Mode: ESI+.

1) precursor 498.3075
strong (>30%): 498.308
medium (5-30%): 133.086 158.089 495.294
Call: Ion formula probably C24H45NNaO8+. Another ion of the same compound would help confirm this. RT = 6.4 min

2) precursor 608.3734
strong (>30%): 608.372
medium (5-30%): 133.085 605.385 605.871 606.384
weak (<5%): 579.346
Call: Ion formula probably C26H59NO12P+. Another ion of the same compound would help confirm this. RT = 6.4 min

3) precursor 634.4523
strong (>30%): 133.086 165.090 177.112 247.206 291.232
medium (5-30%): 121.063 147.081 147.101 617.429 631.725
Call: Tentatively Nonoxynol-9, CCCCCCCCCc1ccc(OCCOCCOCCOCCOCCOCCOCCOCCOCCO)cc1 (C33H60O10, [M+NH4]+). Class: Phenol ethers. Confidence 0.51. RT = 8.5 min.
Chance of each structure for C33H60O10 [M+NH4]+: 0.51 Nonoxynol-9, CCCCCCCCCc1ccc(OCCOCCOCCOCCOCCOCCOCCOCCOCCO)cc1 | 0.07 CCC(C)CCC(CC)c1ccc(OCCOCCOCCOCCOCCOCCOCCOCCOCCO)cc1 | 0.06 CCC(C)CC(C)(CC)c1ccc(OCCOCCOCCOCCOCCOCCOCCOCCOCCO)cc1 | 0.05 CCCCCCC(C)(C)c1ccc(OCCOCCOCCOCCOCCOCCOCCOCCOCCO)cc1 | 0.31 other
Fragment ions: m/z 617.429 C33H61O10+ (NH3 lost) | m/z 291.232 C19H31O2+ | m/z 247.206 C17H27O+ | m/z 165.090 C10H13O2+ | m/z 147.081 C10H11O+ | m/z 121.063 C8H9O+

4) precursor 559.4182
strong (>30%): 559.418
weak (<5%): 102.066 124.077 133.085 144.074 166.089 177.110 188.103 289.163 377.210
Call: C29H60NaO8+; most likely C29H60O8 as [M+Na]+. No structure assigned. Class: Organooxygen compounds. Confidence 0.71. RT = 10.1 min.
Chance of each structure for C29H60O8 [M+Na]+: 0.36 CCCCCCCCCCCCCOCCOCCOCCOCCOCCOCCOCCOCC | 0.15 CCCCCCCCCCCCCCCOCCOCCOCCOCCOCCOCCOCCO | 0.04 CCCCCCCCCCCCOCCOCCOCCOCCOCCCCCOCCOCCO | 0.45 other
Fragment ions: m/z 559.418 precursor | m/z 377.210 C16H34NaO8+

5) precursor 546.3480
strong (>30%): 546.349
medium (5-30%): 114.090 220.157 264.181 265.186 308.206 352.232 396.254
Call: C24H52NO12+; most likely C24H51NO12 as [M+H]+. No structure assigned. Confidence 0.72. RT = 3.6 min.
Chance of each structure for C24H51NO12 [M+H]+: 0.10 OCCOCCOCCOCCOCCOCCNCCOCCOCCOCCOCCOCCO | 0.08 OCCOCCOCCOCCNCCOCCOCCOCCOCCOCCOCCOCCO | 0.05 OCCOCCOCCOCCOCCNCCOCCOCCOCCOCCOCCOCCO | 0.77 other
Fragment ions: m/z 546.349 precursor | m/z 352.232 C16H34NO7+ | m/z 308.206 C14H30NO6+ | m/z 264.181 C12H26NO5+ | m/z 220.157 C10H22NO4+ | m/z 114.090 C6H12NO+

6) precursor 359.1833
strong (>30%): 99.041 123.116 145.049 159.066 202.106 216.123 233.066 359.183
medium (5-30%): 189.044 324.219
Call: Unassigned. RT = 4.3 min

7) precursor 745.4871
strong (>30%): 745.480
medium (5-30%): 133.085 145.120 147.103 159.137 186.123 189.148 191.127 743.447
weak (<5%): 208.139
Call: Not annotated. RT = 8.4 min

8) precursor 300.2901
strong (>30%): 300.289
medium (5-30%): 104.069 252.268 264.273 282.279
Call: C18H38NO2+; most likely C18H37NO2 as [M+H]+. No structure assigned. Confidence 0.80. RT = 7.4 min.
Fragment ions: m/z 300.289 precursor | m/z 282.279 C18H36NO+ (H2O lost) | m/z 252.268 C17H34N+ (CH4O2 lost) | m/z 104.069 C4H10NO2+

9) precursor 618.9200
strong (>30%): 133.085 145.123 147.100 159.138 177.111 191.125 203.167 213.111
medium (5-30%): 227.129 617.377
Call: No confident match or formula. RT = 8.2 min

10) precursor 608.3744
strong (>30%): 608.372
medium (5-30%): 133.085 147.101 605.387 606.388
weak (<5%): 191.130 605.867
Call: Ion formula probably C26H59NO12P+. Another ion of the same compound would help confirm this. RT = 6.4 min

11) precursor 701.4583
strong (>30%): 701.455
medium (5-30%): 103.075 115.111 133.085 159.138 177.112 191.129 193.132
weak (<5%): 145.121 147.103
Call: Tentative formulas, best first: C43H59F2N4O2+ (score 0.19, explains 100%). RT = 8.6 min

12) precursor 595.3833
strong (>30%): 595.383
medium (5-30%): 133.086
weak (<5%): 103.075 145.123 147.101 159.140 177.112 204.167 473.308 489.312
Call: Likely CC(C)CCC(O)C(C)C1C(OC2OC(CO)C(O)C(O)C2O)CC2C3CC=C4CC(O)CCC4(C)C3CC(=O)C21C or a close isomer (C33H54O9, [M+H]+). A better scan would help confirm this. Confidence 0.73. RT = 8.4 min.
Chance of each structure for C33H54O9 [M+H]+: 0.73 CC(C)CCC(O)C(C)C1C(OC2OC(CO)C(O)C(O)C2O)CC2C3CC=C4CC(O)CCC4(C)C3CC(=O)C21C | 0.27 other
Fragment ions: m/z 473.308 C25H45O8+ | m/z 159.140 C9H19O2+ | m/z 145.123 C8H17O2+ | m/z 103.075 C5H11O2+

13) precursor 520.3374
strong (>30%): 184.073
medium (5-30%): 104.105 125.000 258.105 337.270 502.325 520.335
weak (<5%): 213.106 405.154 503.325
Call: A weak lead: LPC 18:2, C26H50NO7P, [M+H]+. Confidence 0.66. RT = 7.6 min.
Fragment ions: m/z 520.335 precursor | m/z 502.325 C26H49NO6P+ (H2O lost) | m/z 337.270 C21H37O3+ | m/z 184.073 C5H15NO4P+ | m/z 125.000 C2H6O4P+

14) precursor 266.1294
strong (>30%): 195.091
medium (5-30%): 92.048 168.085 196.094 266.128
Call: C16H16N3O+; most likely C16H15N3O as [M+H]+. No structure assigned. Confidence 0.86. RT = 3.6 min.
Fragment ions: m/z 266.128 precursor | m/z 195.091 C13H11N2+ (C3H5NO lost) | m/z 92.048 C6H6N+

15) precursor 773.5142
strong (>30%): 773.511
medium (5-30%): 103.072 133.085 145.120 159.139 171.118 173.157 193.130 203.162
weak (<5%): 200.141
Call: By mass alone: 159.139 C9H19O2+. RT = 9.6 min

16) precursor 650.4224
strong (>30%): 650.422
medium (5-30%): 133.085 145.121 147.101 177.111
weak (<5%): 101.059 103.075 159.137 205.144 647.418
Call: Tentative formulas, best first: C36H60NO9+ (score 0.09, explains 91%); C43H56NO4+ (score 0.09, explains 91%). RT = 8.3 min

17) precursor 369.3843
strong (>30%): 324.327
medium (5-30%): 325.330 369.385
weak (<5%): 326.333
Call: Likely Stearamidopropyl dimethylamine, CCCCCCCCCCCCCCCCCC(=O)NCCCN(C)C or a close isomer (C23H48N2O, [M+H]+). Class: Fatty Acyls. Confidence 0.80. RT = 8.6 min.
Chance of each structure for C23H48N2O [M+H]+: 0.80 Stearamidopropyl dimethylamine, CCCCCCCCCCCCCCCCCC(=O)NCCCN(C)C | 0.20 other
Fragment ions: m/z 369.385 precursor | m/z 324.327 C21H42NO+ (C2H7N lost)

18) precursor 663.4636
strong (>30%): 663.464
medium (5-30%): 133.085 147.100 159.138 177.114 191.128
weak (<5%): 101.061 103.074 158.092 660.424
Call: Tentatively C13-Alcohol-10-ethoxylate, CCCCCCCCCCCCCOCCOCCOCCOCCOCCOCCOCCOCCOCCOCCO or a related isomer (C33H68O11, [M+Na]+). Class: Organooxygen compounds. Another ion of the same compound would help confirm this. Confidence 0.51. RT = 9.1 min.
Fragment ions: m/z 663.464 precursor | m/z 191.128 C9H19O4+ | m/z 159.138 C9H19O2+ | m/z 103.074 C5H11O2+ | m/z 101.061 C5H9O2+

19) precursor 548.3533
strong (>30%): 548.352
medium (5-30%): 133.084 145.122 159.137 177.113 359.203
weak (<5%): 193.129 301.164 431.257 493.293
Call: Ion formula probably C24H55NO10P+. Another ion of the same compound would help confirm this. Confidence 0.60. RT = 8.0 min.
Fragment ions: m/z 548.352 precursor | m/z 431.257 C22H40O6P+ | m/z 301.164 C15H25O6+ | m/z 159.137 C9H19O2+ | m/z 145.122 C8H17O2+

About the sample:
Source given for the study: Homo sapiens
MS platform: maXis
Material: child mattress dust
Health: no asthma
Dataset: Mattress Dust
Accession: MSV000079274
